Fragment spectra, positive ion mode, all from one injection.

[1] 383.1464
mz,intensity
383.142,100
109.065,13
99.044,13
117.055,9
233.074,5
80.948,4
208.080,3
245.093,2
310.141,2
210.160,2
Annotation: Fragments with one fitting formula: 117.055 C5H9O3+, 109.065 C7H9O+, 99.044 C5H7O2+. No confident formula. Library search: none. Eluted at 3.9 min.

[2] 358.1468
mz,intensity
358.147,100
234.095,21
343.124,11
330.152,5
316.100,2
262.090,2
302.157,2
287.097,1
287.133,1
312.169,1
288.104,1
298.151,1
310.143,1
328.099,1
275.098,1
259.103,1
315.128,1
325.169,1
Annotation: Neutral losses: CO to 330.152. Tentative composition C20H24NO3S+. Eluted at 5.1 min.

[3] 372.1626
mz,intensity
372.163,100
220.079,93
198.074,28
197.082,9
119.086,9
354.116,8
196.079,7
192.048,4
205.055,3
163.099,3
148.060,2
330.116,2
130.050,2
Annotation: Fragments with one fitting formula: 119.086 C9H11+. Formula candidates: C15H27NNaO8+ 0.36. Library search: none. Eluted at 5.3 min.

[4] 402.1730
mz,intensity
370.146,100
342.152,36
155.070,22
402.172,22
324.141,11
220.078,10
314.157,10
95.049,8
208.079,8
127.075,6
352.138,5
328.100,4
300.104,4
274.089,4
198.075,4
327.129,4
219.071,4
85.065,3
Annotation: Neutral losses: CH4O to 370.146, C2H4O2 to 342.152. Peaks explained: 370.146 C21H24NO3S+, 342.152 C20H24NO2S+, 324.141 C20H22NOS+, 314.157 C19H24NOS+, 220.078 C12H14NOS+, 155.070 C8H11O3+. C22H28NO4S+; most likely C22H27NO4S as [M+H]+. No structure assigned. Eluted at 5.4 min.

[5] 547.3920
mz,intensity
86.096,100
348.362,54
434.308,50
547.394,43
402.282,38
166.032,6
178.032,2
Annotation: Fragments with one fitting formula: 86.096 C5H12N+. Often a marker: 86.096 (leucine or isoleucine immonium); isomers are possible. Formula candidates: C32H55N2O3S+ 0.70. Top candidate: [M+H]+ of C32H54N2O3S. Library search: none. Eluted at 8.3 min.

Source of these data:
Source: Homo sapiens
MS platform: Q Exactive
Preparation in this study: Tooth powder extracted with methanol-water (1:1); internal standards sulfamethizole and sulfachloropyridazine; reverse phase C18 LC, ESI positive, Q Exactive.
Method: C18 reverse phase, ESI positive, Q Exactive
Material: tooth powder
Extract: methanol-water (1:1)
Clinical group: no disease reported
Project: phase2 1000 teeth
